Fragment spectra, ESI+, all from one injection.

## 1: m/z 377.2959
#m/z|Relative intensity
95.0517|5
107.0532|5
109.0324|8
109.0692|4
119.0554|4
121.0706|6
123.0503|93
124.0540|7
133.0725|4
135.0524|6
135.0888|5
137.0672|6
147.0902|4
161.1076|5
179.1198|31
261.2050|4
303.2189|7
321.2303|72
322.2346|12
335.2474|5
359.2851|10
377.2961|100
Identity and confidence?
Losses from the precursor: H2O to 359.2851. Fragments with one fitting formula: 161.1076 C10H13N2+. Formula: undetermined. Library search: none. tR 418 s.

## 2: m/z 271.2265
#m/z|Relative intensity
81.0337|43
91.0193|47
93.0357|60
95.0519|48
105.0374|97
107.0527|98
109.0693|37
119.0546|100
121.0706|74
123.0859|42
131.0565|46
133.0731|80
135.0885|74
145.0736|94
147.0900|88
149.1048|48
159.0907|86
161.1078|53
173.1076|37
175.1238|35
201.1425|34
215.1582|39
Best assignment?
Formula: undetermined. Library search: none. tR 420 s.

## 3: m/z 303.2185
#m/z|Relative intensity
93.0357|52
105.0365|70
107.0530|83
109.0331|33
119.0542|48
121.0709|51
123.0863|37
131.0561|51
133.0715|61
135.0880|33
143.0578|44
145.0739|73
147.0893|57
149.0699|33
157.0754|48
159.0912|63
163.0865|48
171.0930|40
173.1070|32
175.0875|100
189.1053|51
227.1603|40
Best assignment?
Fragments with one fitting formula: 173.1070 C11H13N2+, 157.0754 C10H9N2+. Formula: undetermined. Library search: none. tR 421 s.

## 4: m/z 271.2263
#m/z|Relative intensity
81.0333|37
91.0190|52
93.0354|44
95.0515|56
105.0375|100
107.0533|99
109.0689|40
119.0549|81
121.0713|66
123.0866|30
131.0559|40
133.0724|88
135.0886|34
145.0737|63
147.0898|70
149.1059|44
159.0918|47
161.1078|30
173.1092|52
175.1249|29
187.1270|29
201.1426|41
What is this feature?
Formula: undetermined. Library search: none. tR 422 s.

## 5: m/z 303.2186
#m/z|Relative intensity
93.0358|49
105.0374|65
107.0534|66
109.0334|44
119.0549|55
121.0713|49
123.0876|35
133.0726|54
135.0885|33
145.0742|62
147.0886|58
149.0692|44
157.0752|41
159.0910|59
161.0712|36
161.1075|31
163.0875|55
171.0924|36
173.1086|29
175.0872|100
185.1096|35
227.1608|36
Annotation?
Fragments with one fitting formula: 161.1075 C10H13N2+. Formula: undetermined. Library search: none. tR 422 s.

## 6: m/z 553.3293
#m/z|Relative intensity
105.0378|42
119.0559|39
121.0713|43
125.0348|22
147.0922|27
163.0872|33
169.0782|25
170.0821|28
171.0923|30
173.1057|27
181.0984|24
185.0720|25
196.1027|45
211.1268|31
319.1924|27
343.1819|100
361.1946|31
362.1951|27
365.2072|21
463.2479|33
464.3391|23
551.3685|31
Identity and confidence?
Fragments with one fitting formula: 171.0923 C11H11N2+, 125.0348 C5H5N2O2+. Formula: undetermined. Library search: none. tR 422 s.

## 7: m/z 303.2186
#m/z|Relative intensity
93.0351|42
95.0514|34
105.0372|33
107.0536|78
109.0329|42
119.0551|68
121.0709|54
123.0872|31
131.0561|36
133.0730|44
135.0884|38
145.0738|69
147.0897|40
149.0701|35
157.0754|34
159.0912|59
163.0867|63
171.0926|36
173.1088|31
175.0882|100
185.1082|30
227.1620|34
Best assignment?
Formula: undetermined. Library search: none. tR 423 s.

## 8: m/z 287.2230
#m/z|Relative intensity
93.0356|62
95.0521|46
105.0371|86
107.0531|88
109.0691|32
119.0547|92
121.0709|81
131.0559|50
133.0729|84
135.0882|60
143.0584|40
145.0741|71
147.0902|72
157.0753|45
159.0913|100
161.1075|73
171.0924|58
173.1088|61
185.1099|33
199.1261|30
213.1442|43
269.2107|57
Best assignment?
Fragments with one fitting formula: 161.1075 C10H13N2+. Formula: undetermined. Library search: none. tR 425 s.

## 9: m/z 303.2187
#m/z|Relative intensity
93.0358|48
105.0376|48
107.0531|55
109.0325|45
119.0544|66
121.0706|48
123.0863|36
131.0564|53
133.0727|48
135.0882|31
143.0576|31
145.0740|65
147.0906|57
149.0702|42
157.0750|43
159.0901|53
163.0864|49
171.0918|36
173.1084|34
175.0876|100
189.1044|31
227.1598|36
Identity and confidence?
Fragments with one fitting formula: 171.0918 C11H11N2+. Formula: undetermined. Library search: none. tR 425 s.

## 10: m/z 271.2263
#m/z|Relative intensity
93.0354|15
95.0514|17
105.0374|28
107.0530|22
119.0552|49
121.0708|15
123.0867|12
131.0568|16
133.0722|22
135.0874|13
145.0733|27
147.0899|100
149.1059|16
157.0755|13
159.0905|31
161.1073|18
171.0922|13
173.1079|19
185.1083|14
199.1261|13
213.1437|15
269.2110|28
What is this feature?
Formula: undetermined. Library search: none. tR 426 s.

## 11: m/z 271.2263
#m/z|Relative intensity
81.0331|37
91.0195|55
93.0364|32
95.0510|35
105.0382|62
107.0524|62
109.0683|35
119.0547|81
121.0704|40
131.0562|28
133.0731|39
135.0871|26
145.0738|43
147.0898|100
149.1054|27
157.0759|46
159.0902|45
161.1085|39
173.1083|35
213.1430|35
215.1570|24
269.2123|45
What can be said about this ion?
Formula: undetermined. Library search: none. tR 427 s.

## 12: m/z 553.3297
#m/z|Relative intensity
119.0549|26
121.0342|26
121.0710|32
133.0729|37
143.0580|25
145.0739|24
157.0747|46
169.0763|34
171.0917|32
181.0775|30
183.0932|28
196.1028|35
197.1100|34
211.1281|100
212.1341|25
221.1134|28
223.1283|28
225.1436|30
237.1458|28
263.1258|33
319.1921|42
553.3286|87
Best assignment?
Fragments with one fitting formula: 171.0917 C11H11N2+. Formula: undetermined. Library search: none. tR 434 s.

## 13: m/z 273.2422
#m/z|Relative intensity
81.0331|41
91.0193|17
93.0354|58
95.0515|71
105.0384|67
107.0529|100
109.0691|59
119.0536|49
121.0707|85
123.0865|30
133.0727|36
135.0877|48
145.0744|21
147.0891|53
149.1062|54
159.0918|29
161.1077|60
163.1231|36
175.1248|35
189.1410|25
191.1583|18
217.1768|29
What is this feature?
Formula: undetermined. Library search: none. tR 435 s.

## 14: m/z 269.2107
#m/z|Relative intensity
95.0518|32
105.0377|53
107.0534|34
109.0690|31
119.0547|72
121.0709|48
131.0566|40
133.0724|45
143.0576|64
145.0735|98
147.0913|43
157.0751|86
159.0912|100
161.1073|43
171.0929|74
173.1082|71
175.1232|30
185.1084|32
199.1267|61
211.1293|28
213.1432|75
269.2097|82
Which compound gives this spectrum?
Formula: undetermined. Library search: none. tR 439 s.

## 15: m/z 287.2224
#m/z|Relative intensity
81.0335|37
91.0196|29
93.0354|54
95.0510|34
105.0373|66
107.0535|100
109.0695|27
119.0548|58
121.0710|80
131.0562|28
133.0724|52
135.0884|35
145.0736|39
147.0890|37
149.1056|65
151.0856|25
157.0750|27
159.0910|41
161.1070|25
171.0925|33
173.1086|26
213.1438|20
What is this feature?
Fragments with one fitting formula: 161.1070 C10H13N2+, 81.0335 C5H5O+. Formula: undetermined. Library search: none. tR 440 s.

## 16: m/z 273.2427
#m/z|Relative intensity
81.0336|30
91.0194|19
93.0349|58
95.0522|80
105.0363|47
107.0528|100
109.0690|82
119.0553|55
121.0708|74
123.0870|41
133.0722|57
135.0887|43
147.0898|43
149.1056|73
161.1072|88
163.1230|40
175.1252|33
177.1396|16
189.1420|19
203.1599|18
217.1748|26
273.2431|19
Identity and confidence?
Formula: undetermined. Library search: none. tR 441 s.

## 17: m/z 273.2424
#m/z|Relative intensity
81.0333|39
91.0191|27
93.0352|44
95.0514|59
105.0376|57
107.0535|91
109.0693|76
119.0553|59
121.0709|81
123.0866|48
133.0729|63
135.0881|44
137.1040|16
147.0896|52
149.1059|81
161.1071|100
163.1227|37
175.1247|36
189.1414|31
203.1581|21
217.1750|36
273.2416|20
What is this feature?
Formula: undetermined. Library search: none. tR 444 s.

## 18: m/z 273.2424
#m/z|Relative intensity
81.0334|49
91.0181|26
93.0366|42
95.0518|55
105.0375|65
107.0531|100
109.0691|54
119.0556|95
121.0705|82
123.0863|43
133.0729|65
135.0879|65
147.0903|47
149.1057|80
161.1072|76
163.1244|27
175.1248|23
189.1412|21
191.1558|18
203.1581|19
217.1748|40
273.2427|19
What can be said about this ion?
Formula: undetermined. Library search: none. tR 446 s.

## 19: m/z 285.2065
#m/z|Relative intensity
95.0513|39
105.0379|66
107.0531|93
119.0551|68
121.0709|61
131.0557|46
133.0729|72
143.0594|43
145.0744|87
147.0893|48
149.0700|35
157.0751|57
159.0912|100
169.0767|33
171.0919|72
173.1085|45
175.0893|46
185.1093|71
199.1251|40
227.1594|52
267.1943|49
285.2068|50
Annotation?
Losses from the precursor: H2O to 267.1943. Fragments with one fitting formula: 171.0919 C11H11N2+, 169.0767 C11H9N2+. Formula: undetermined. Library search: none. tR 447 s.

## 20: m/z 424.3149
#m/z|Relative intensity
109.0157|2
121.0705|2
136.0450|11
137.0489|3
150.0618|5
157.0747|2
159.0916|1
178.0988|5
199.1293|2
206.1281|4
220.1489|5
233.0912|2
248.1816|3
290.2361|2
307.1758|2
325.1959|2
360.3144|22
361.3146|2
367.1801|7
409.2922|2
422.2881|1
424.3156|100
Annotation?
Formula: undetermined. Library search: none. tR 449 s.

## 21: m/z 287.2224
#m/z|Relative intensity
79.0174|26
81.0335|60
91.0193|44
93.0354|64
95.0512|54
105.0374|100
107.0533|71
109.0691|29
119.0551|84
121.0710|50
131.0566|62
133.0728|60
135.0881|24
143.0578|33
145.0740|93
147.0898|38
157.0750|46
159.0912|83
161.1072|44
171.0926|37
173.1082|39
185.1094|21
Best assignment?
Fragments with one fitting formula: 161.1072 C10H13N2+, 81.0335 C5H5O+, 79.0174 C5H3O+. Formula: undetermined. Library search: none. tR 451 s.

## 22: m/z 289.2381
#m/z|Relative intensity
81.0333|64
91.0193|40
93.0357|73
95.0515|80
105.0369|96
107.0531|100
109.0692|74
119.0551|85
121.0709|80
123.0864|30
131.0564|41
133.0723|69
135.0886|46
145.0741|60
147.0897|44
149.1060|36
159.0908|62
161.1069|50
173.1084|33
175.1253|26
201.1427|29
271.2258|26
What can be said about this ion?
Fragments with one fitting formula: 161.1069 C10H13N2+, 81.0333 C5H5O+. Formula: undetermined. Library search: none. tR 454 s.

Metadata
Sample origin: Sarcophyton trocheliophorum
MS platform: maXis
Preparation in this study: Dried coral extracted with dichloromethane-methanol (1:1); internal standard added; reverse-phase C18 LC, ESI positive, maXis QTOF.
Material: soft coral tissue, dried
Latitude and longitude as deposited: 7.08 N, 134.26 E
Method: C18 reverse phase, ESI positive, maXis
Extract: dichloromethane-methanol (1:1)
Dataset: Sarcophyton coral samples from Palau
